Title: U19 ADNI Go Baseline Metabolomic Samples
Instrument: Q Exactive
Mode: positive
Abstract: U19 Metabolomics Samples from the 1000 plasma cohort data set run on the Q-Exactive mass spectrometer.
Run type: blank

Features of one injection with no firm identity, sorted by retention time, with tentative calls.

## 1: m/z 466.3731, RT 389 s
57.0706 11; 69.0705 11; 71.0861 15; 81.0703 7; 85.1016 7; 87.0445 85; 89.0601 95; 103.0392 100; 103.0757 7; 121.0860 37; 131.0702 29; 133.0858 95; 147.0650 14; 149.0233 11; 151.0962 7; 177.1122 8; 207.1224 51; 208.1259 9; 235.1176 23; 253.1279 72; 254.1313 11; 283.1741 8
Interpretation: C24H52NO7+; most likely C24H48O7 as [M+NH4]+. No structure assigned.
Peak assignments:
  57.0706: C4H9+
  69.0705: C5H9+
  71.0861: C5H11+
  81.0703: C6H9+
  85.1016: C6H13+
  87.0445: C4H7O2+
  103.0392: C4H7O3+
  103.0757: C5H11O2+
  121.0860: C5H13O3+
  131.0702: C6H11O3+
  147.0650: C6H11O4+
  151.0962: C6H15O4+
  207.1224: C9H19O5+
  235.1176: C10H19O6+
  253.1279: C10H21O7+

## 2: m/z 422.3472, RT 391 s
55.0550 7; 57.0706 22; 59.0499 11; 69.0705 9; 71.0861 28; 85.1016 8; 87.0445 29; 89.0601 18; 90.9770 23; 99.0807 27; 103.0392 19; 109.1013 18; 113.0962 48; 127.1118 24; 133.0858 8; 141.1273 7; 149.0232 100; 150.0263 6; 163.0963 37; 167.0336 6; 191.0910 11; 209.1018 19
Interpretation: C22H48NO6+; most likely C22H44O6 as [M+NH4]+. No structure assigned.
Peak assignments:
  55.0550: C4H7+
  57.0706: C4H9+
  59.0499: C3H7O+
  69.0705: C5H9+
  71.0861: C5H11+
  85.1016: C6H13+
  87.0445: C4H7O2+
  99.0807: C6H11O+
  103.0392: C4H7O3+
  109.1013: C8H13+
  113.0962: C7H13O+
  127.1118: C8H15O+
  141.1273: C9H17O+
  163.0963: C7H15O4+
  191.0910: C8H15O5+
  209.1018: C8H17O6+

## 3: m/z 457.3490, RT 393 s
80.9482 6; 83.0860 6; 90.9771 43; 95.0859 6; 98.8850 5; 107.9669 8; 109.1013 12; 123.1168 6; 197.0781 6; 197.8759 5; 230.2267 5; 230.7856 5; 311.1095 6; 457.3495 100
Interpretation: Tentative composition C24H50NaO6+. This ion alone may not settle the call.

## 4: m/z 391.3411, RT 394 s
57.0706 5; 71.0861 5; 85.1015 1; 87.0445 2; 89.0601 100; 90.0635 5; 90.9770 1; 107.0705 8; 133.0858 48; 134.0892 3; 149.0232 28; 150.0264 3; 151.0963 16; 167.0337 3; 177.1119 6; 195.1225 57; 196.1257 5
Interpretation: [M+H]+ of C22H46O5; probably 2-[2-[2-(2-tetradecoxyethoxy)ethoxy]ethoxy]ethanol, CCCCCCCCCCCCCCOCCOCCOCCOCCO or a near isomer.
Candidates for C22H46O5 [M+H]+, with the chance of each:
  2-[2-[2-(2-tetradecoxyethoxy)ethoxy]ethoxy]ethanol, CCCCCCCCCCCCCCOCCOCCOCCOCCO (0.71)
  none of these (0.29)
Peak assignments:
  57.0706: C4H9+
  71.0861: C5H11+
  107.0705: C4H11O3+
  151.0963: C6H15O4+
  195.1225: C8H19O5+

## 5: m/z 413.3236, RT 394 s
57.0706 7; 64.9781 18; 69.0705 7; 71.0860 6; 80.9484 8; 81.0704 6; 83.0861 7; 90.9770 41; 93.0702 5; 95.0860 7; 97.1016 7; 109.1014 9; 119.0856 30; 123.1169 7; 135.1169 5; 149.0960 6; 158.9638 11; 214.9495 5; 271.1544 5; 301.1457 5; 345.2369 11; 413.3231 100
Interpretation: Ion formula C22H46NaO5+; adduct and structure open. This ion alone may not settle the call.

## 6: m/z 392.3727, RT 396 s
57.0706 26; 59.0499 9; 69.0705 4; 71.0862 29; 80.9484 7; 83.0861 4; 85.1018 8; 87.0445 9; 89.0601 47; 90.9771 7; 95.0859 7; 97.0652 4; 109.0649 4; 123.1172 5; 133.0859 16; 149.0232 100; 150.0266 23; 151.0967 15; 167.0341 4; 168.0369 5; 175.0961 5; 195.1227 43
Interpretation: C22H50NO4+; most likely C22H46O4 as [M+NH4]+. No structure assigned.

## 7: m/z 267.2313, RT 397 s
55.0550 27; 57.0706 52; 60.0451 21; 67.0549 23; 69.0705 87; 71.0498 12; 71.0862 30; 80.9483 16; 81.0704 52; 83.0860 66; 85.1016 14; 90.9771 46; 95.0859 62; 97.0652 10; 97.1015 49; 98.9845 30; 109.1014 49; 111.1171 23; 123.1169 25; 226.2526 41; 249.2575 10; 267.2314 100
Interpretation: Tentative composition C17H31O2+. The call may need more than this one scan.
Peak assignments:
  55.0550: C4H7+
  57.0706: C4H9+
  67.0549: C5H7+
  69.0705: C5H9+
  71.0498: C4H7O+
  71.0862: C5H11+
  81.0704: C6H9+
  83.0860: C6H11+
  85.1016: C6H13+
  95.0859: C7H11+
  97.0652: C6H9O+
  97.1015: C7H13+
  109.1014: C8H13+
  111.1171: C8H15+
  123.1169: C9H15+
  267.2314: precursor

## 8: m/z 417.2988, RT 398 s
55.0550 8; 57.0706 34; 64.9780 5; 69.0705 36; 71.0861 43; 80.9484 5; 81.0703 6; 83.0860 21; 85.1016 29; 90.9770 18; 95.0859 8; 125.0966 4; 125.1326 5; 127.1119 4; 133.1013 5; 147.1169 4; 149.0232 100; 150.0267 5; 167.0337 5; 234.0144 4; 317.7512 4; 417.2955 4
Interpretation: Tentative composition C26H41O4+.
Peak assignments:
  55.0550: C4H7+
  57.0706: C4H9+
  69.0705: C5H9+
  71.0861: C5H11+
  81.0703: C6H9+
  83.0860: C6H11+
  85.1016: C6H13+
  95.0859: C7H11+
  125.0966: C8H13O+
  125.1326: C9H17+
  127.1119: C8H15O+
  133.1013: C10H13+
  149.0232: C8H5O3+
  167.0337: C8H7O4+
